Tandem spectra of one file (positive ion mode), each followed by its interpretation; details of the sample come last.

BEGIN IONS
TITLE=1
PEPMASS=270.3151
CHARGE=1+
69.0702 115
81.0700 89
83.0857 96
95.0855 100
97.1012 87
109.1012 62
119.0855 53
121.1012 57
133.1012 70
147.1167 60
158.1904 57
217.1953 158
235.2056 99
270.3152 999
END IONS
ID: The ion is C18H40N+. This scan alone may not settle the call. Retention time: 3.9 min.

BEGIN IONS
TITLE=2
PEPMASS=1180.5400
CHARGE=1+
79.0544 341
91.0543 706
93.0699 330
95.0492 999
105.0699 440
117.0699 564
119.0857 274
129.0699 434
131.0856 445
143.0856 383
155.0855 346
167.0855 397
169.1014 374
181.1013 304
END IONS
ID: Low-mass fragments fit 169.1014 C13H13+, 155.0855 C12H11+, 143.0856 C11H11+, 131.0856 C10H11+, 129.0699 C10H9+, 119.0857 C9H11+, 117.0699 C9H9+, 105.0699 C8H9+, 93.0699 C7H9+, 91.0543 C7H7+, 79.0544 C6H7+. Formula: undetermined. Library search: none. Retention time: 3.9 min.

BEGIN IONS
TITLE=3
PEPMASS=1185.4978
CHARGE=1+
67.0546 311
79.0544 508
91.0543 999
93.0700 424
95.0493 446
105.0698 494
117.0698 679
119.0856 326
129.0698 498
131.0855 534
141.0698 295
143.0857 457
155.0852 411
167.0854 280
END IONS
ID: Low-mass fragments fit 155.0852 C12H11+, 143.0857 C11H11+, 141.0698 C11H9+, 131.0855 C10H11+, 129.0698 C10H9+, 119.0856 C9H11+, 117.0698 C9H9+, 105.0698 C8H9+, 93.0700 C7H9+, 91.0543 C7H7+, 79.0544 C6H7+, 67.0546 C5H7+. Formula: undetermined. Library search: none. Retention time: 3.9 min.

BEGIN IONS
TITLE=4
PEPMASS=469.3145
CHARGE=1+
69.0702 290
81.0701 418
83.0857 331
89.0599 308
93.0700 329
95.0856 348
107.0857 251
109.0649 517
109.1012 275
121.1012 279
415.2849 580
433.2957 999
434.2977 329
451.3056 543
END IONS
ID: Mass differences fit H2O to 451.3056, 2 H2O to 433.2957, 3 H2O to 415.2849. Tentative formulas, best first: C26H45O7+ (score 0.86, explains 91%); C24H46NaO7+ (score 0.10, explains 100%). If C26H45O7+: fragments: 451.3056 C26H43O6+, 433.2957 C26H41O5+, 415.2849 C26H39O4+, 121.1012 C9H13+, 109.1012 C8H13+, 109.0649 C7H9O+, 107.0857 C8H11+, 95.0856 C7H11+, 93.0700 C7H9+, 83.0857 C6H11+, 81.0701 C6H9+, 69.0702 C5H9+. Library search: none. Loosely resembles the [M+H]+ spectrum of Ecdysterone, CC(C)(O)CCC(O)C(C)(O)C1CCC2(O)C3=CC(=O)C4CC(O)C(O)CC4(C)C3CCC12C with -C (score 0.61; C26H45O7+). Retention time: 3.9 min.

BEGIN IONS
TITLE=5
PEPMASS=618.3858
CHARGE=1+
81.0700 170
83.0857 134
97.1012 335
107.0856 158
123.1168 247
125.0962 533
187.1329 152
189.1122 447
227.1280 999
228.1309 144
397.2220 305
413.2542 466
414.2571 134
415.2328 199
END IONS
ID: Ion formula probably C31H56NO11+. Retention time: 3.9 min.
Peak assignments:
  415.2328 = C21H35O8+
  413.2542 = C22H37O7+
  397.2220 = C21H33O7+
  227.1280 = C12H19O4+
  189.1122 = C9H17O4+
  187.1329 = C10H19O3+
  125.0962 = C8H13O+
  123.1168 = C9H15+
  107.0856 = C8H11+
  97.1012 = C7H13+
  83.0857 = C6H11+
  81.0700 = C6H9+

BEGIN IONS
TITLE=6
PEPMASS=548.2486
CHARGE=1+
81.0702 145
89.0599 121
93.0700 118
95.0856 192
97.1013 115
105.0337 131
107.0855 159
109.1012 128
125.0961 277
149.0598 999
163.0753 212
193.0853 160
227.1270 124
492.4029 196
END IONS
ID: Ion formula probably C28H38NO10+. Retention time: 3.9 min.
Peak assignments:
  227.1270 = C12H19O4+
  193.0853 = C11H13O3+
  163.0753 = C10H11O2+
  149.0598 = C9H9O2+
  125.0961 = C8H13O+
  109.1012 = C8H13+
  107.0855 = C8H11+
  105.0337 = C7H5O+
  97.1013 = C7H13+
  95.0856 = C7H11+
  93.0700 = C7H9+
  89.0599 = C4H9O2+
  81.0702 = C6H9+
Ranked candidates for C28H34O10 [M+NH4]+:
  bis[2-(2-benzoyloxyethoxy)ethyl] hexanedioate, O=C(CCCCC(=O)OCCOCCOC(=O)c1ccccc1)OCCOCCOC(=O)c1ccccc1 0.30
  not listed 0.70

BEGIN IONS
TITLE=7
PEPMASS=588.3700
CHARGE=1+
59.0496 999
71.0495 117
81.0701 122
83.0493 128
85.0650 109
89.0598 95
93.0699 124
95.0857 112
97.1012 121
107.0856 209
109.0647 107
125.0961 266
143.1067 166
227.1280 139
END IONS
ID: Ion C30H54NO10+, likely [M+NH4]+ of C30H50O10; structure open. Retention time: 3.9 min.
Peak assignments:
  227.1280 = C12H19O4+
  143.1067 = C8H15O2+
  125.0961 = C8H13O+
  109.0647 = C7H9O+
  107.0856 = C8H11+
  97.1012 = C7H13+
  95.0857 = C7H11+
  93.0699 = C7H9+
  89.0598 = C4H9O2+
  85.0650 = C5H9O+
  83.0493 = C5H7O+
  81.0701 = C6H9+
  71.0495 = C4H7O+
  59.0496 = C3H7O+

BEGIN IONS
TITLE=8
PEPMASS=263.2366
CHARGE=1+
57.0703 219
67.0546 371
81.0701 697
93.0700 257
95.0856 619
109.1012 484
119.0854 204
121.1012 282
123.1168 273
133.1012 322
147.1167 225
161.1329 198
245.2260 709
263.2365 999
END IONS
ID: The ion is C18H31O+. Class: Fatty Acyls. Retention time: 3.9 min.
Peak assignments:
  263.2365 = precursor
  245.2260 = C18H29+ loss of H2O
  161.1329 = C12H17+ loss of C6H14O
  147.1167 = C11H15+ loss of C7H16O
  133.1012 = C10H13+ loss of C8H18O
  123.1168 = C9H15+ loss of C9H16O
  121.1012 = C9H13+ loss of C9H18O
  119.0854 = C9H11+ loss of C9H20O
  109.1012 = C8H13+ loss of C10H18O
  95.0856 = C7H11+ loss of C11H20O
  93.0700 = C7H9+ loss of C11H22O
  81.0701 = C6H9+ loss of C12H22O
  67.0546 = C5H7+ loss of C13H24O
  57.0703 = C4H9+

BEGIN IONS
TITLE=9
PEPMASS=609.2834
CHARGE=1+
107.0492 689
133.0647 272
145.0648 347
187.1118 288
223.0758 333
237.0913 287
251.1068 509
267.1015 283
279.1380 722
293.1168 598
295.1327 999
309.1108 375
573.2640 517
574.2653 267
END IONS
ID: Ion C38H41O7+, likely [M+H]+ of C38H40O7; structure open. Retention time: 3.9 min.
Peak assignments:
  573.2640 = C38H37O5+ loss of 2 H2O
  309.1108 = C19H17O4+
  295.1327 = C19H19O3+
  293.1168 = C19H17O3+
  279.1380 = C19H19O2+
  267.1015 = C17H15O3+
  251.1068 = C17H15O2+
  237.0913 = C16H13O2+
  223.0758 = C15H11O2+
  187.1118 = C13H15O+
  145.0648 = C10H9O+
  133.0647 = C9H9O+
  107.0492 = C7H7O+

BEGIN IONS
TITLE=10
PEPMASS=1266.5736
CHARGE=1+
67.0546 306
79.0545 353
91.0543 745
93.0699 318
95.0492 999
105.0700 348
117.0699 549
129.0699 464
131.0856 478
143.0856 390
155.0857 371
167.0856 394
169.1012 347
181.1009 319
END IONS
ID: Low-mass fragments fit 169.1012 C13H13+, 155.0857 C12H11+, 143.0856 C11H11+, 131.0856 C10H11+, 129.0699 C10H9+, 117.0699 C9H9+, 105.0700 C8H9+, 93.0699 C7H9+, 91.0543 C7H7+, 79.0545 C6H7+, 67.0546 C5H7+. Formula: undetermined. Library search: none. Retention time: 4.0 min.

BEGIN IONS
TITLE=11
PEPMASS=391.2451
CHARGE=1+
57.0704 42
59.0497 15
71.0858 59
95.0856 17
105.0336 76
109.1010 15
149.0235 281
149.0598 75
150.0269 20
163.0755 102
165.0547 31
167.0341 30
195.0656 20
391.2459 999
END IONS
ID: Ion C21H36NaO5+, likely [M+Na]+ of C21H36O5; structure open. This scan alone may not settle the call. Retention time: 4.0 min.
Peak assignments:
  391.2459 = precursor
  195.0656 = C10H11O4+ loss of C11H25NaO
  167.0341 = C8H7O4+
  165.0547 = C9H9O3+
  163.0755 = C10H11O2+
  149.0598 = C9H9O2+
  149.0235 = C8H5O3+
  109.1010 = C8H13+
  105.0336 = C7H5O+
  95.0856 = C7H11+
  71.0858 = C5H11+
  59.0497 = C3H7O+
  57.0704 = C4H9+

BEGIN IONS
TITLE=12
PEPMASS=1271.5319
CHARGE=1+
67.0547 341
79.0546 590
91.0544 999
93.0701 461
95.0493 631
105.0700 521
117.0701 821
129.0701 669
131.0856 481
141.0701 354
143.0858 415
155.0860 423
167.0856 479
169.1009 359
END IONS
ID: Low-mass fragments fit 169.1009 C13H13+, 155.0860 C12H11+, 143.0858 C11H11+, 141.0701 C11H9+, 131.0856 C10H11+, 129.0701 C10H9+, 117.0701 C9H9+, 105.0700 C8H9+, 93.0701 C7H9+, 91.0544 C7H7+, 79.0546 C6H7+, 67.0547 C5H7+. Formula: undetermined. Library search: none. Retention time: 4.0 min.

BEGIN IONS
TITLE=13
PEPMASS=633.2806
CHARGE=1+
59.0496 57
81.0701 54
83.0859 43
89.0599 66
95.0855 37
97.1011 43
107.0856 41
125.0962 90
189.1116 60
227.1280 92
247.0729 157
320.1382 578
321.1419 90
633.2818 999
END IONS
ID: Ion C38H42NaO7+, likely [M+Na]+ of C38H42O7; structure open. This ion alone may not settle the call. Retention time: 4.0 min.
Peak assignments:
  633.2818 = precursor
  320.1382 = C19H21NaO3+•
  247.0729 = C15H12NaO2+
  227.1280 = C12H19O4+
  189.1116 = C9H17O4+
  125.0962 = C8H13O+
  107.0856 = C8H11+
  97.1011 = C7H13+
  95.0855 = C7H11+
  83.0859 = C6H11+
  81.0701 = C6H9+
  59.0496 = C3H7O+

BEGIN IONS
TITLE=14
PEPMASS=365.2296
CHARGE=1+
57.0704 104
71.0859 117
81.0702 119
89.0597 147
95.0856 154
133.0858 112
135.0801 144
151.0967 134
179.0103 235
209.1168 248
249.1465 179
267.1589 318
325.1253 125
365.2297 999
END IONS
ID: Ion formula probably C21H33O5+. This scan alone may not settle the call. Retention time: 4.0 min.
Peak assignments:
  365.2297 = precursor
  267.1589 = C15H23O4+ loss of C6H10O
  209.1168 = C12H17O3+ loss of C9H16O2
  151.0967 = C6H15O4+
  135.0801 = C9H11O+
  95.0856 = C7H11+
  81.0702 = C6H9+
  71.0859 = C5H11+
  57.0704 = C4H9+

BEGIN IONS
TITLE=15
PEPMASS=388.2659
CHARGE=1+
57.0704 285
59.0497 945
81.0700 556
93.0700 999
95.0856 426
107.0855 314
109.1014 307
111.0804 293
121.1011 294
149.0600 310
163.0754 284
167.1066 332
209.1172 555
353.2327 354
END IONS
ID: Ion C20H38NO6+, likely [M+NH4]+ of C20H34O6; structure open. Retention time: 4.0 min.
Peak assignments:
  353.2327 = C20H33O5+ loss of H2O + NH3
  209.1172 = C12H17O3+ loss of C8H21NO3
  167.1066 = C10H15O2+
  163.0754 = C10H11O2+
  149.0600 = C9H9O2+
  121.1011 = C9H13+
  111.0804 = C7H11O+
  109.1014 = C8H13+
  107.0855 = C8H11+
  95.0856 = C7H11+
  93.0700 = C7H9+
  81.0700 = C6H9+
  59.0497 = C3H7O+
  57.0704 = C4H9+
Ranked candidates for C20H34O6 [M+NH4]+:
  C=C1CC(C)C(O)C(C)C(O)C(C)C(=O)OC(C)C(C)C(O)C(C)C1=O 0.11
  CCC1OC(=O)C(C)C(=O)C(C)C(O)C(C)CCC(=O)C(C)C(O)C1C 0.07
  not listed 0.82

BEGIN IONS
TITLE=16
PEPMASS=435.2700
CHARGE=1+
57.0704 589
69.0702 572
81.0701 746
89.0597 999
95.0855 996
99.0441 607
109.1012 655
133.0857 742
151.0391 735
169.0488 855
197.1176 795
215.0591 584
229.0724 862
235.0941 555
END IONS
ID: Low-mass fragments fit 109.1012 C8H13+, 95.0855 C7H11+, 89.0597 C4H9O2+, 81.0701 C6H9+, 69.0702 C5H9+, 57.0704 C4H9+. Formula: undetermined. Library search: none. Retention time: 4.0 min.

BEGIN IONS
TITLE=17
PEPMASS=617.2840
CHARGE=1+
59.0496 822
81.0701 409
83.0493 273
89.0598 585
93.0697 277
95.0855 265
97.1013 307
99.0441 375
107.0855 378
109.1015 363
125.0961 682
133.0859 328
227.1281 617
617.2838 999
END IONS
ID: Ion C38H42NaO6+, likely [M+Na]+ of C38H42O6; structure open. This ion alone may not settle the call. Retention time: 4.0 min.
Peak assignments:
  617.2838 = precursor
  227.1281 = C12H19O4+
  125.0961 = C8H13O+
  109.1015 = C8H13+
  107.0855 = C8H11+
  99.0441 = C5H7O2+
  97.1013 = C7H13+
  95.0855 = C7H11+
  93.0697 = C7H9+
  83.0493 = C5H7O+
  81.0701 = C6H9+
  59.0496 = C3H7O+

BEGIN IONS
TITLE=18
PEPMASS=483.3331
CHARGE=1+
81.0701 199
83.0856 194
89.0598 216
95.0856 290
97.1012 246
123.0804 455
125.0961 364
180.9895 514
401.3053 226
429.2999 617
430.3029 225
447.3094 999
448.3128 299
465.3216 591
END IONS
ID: Ion formula probably C27H47O7+. This scan alone may not settle the call. Retention time: 4.0 min.
Peak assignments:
  465.3216 = C27H45O6+ loss of H2O
  447.3094 = C27H43O5+ loss of 2 H2O
  429.2999 = C27H41O4+ loss of 3 H2O
  401.3053 = C26H41O3+ loss of CH6O4
  125.0961 = C8H13O+
  123.0804 = C8H11O+
  97.1012 = C7H13+
  95.0856 = C7H11+
  83.0856 = C6H11+
  81.0701 = C6H9+

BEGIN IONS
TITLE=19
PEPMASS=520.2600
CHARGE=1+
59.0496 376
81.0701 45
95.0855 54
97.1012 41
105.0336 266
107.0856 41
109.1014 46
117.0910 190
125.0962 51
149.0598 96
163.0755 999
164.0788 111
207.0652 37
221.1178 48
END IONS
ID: Low-mass fragments fit 95.0855 C7H11+, 59.0496 C3H7O+. Formula: undetermined. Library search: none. Retention time: 4.0 min.

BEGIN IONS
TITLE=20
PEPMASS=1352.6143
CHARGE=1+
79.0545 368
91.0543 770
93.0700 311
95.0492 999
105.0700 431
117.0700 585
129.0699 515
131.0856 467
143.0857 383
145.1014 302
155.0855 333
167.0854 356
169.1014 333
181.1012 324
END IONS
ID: Low-mass fragments fit 169.1014 C13H13+, 155.0855 C12H11+, 145.1014 C11H13+, 143.0857 C11H11+, 131.0856 C10H11+, 129.0699 C10H9+, 117.0700 C9H9+, 105.0700 C8H9+, 93.0700 C7H9+, 91.0543 C7H7+, 79.0545 C6H7+. Formula: undetermined. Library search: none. Retention time: 4.0 min.

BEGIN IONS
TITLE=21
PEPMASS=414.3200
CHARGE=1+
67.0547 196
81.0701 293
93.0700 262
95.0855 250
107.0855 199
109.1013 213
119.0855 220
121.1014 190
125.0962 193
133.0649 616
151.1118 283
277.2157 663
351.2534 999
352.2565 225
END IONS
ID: Ion formula probably C23H44NO5+. This scan alone may not settle the call. Retention time: 4.0 min.
Peak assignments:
  351.2534 = C21H35O4+ loss of C2H9NO
  151.1118 = C10H15O+
  133.0649 = C9H9O+
  125.0962 = C8H13O+
  121.1014 = C9H13+
  119.0855 = C9H11+
  109.1013 = C8H13+
  107.0855 = C8H11+
  95.0855 = C7H11+
  93.0700 = C7H9+
  81.0701 = C6H9+
  67.0547 = C5H7+

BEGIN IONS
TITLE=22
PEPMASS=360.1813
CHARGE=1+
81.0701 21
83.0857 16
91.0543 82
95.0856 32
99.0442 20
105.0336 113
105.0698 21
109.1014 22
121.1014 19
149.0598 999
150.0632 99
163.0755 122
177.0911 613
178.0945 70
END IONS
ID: Ion C20H26NO5+, likely [M+NH4]+ of C20H22O5; structure open. Retention time: 4.0 min.
Peak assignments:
  177.0911 = C11H13O2+ loss of C9H13NO3
  163.0755 = C10H11O2+ loss of C10H15NO3
  149.0598 = C9H9O2+
  105.0336 = C7H5O+
  91.0543 = C7H7+
Ranked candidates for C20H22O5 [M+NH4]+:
  Di(propylene glycol) dibenzoate, CC(COCC(C)OC(=O)c1ccccc1)OC(=O)c1ccccc1 0.05
  O=C(CCc1ccccc1)OCCOCCOC(=O)c1ccccc1 (in silico) 0.05
  not listed 0.90

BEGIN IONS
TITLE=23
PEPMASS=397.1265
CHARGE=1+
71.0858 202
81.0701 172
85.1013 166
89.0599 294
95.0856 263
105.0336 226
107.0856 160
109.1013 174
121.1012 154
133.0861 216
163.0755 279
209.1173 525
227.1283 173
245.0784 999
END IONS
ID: Ion formula probably C20H22NaO7+. Retention time: 4.0 min.
Peak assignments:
  245.0784 = C12H14NaO4+ loss of C8H8O3
  227.1283 = C12H19O4+ loss of C8H3NaO3
  209.1173 = C12H17O3+ loss of C8H5NaO4
  163.0755 = C10H11O2+
  133.0861 = C6H13O3+
  121.1012 = C9H13+
  109.1013 = C8H13+
  107.0856 = C8H11+
  105.0336 = C7H5O+
  95.0856 = C7H11+
  89.0599 = C4H9O2+
  85.1013 = C6H13+
  81.0701 = C6H9+
  71.0858 = C5H11+

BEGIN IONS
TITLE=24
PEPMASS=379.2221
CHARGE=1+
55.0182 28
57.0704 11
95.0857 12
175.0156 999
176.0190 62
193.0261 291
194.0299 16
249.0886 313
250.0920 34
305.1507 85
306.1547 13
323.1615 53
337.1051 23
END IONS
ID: Formula: undetermined. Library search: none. Retention time: 4.0 min.

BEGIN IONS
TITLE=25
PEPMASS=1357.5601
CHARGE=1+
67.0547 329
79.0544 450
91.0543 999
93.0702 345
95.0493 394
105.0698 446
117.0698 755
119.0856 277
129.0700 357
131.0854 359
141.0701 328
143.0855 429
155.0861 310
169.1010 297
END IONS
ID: Low-mass fragments fit 169.1010 C13H13+, 155.0861 C12H11+, 143.0855 C11H11+, 141.0701 C11H9+, 131.0854 C10H11+, 129.0700 C10H9+, 119.0856 C9H11+, 117.0698 C9H9+, 105.0698 C8H9+, 93.0702 C7H9+, 91.0543 C7H7+, 79.0544 C6H7+, 67.0547 C5H7+. Formula: undetermined. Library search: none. Retention time: 4.0 min.

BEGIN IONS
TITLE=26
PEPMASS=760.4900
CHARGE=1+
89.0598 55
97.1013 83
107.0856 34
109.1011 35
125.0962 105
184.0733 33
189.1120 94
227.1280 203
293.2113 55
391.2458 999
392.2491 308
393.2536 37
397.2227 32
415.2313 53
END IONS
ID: Ion formula probably C39H70NO13+. This scan alone may not settle the call. Retention time: 4.0 min.
Peak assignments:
  415.2313 = C21H35O8+
  391.2458 = C23H35O5+
  293.2113 = C18H29O3+
  227.1280 = C12H19O4+
  189.1120 = C9H17O4+
  125.0962 = C8H13O+
  97.1013 = C7H13+
  89.0598 = C4H9O2+

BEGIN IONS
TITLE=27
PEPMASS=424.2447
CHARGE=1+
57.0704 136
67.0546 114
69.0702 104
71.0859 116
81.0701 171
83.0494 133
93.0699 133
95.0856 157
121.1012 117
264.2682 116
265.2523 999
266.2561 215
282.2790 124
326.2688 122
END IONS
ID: Mass differences fit H3PO4 to 326.2688. Low-mass fragments fit 121.1012 C9H13+, 95.0856 C7H11+, 93.0699 C7H9+, 81.0701 C6H9+, 71.0859 C5H11+, 69.0702 C5H9+, 67.0546 C5H7+, 57.0704 C4H9+. Tentative formulas, best first: C19H39NO7P+ (score 0.45, explains 94%). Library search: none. Retention time: 4.0 min.

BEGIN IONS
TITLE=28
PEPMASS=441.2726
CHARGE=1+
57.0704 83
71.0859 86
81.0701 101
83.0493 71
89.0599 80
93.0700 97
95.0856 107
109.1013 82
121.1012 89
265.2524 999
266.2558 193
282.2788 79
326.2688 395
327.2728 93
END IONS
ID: Low-mass fragments fit 121.1012 C9H13+, 109.1013 C8H13+, 95.0856 C7H11+, 93.0700 C7H9+, 89.0599 C4H9O2+, 81.0701 C6H9+, 71.0859 C5H11+, 57.0704 C4H9+. Tentative formulas, best first: C21H37N4O6+ (score 0.16, explains 89%). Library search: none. Retention time: 4.0 min.

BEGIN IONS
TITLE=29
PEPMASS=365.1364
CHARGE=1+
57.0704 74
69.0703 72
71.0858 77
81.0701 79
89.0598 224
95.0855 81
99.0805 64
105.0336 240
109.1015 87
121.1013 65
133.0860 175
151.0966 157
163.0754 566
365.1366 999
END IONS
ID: Likely Di(propylene glycol) dibenzoate, CC(COCC(C)OC(=O)c1ccccc1)OC(=O)c1ccccc1 or a close isomer (C20H22O5, [M+Na]+). This ion alone may not settle the call. Retention time: 4.1 min.
Peak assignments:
  365.1366 = precursor
  163.0754 = C10H11O2+
  151.0966 = C6H15O4+
  121.1013 = C9H13+
  109.1015 = C8H13+
  105.0336 = C7H5O+
  99.0805 = C6H11O+
  95.0855 = C7H11+
  81.0701 = C6H9+
  71.0858 = C5H11+
  69.0703 = C5H9+
  57.0704 = C4H9+

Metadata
Sample origin: Homo sapiens
Acquired on: Q Exactive
Time: day 5
Material: arm skin swab
Method: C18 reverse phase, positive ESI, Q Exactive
Extract: ethanol-water (9:1)
Repository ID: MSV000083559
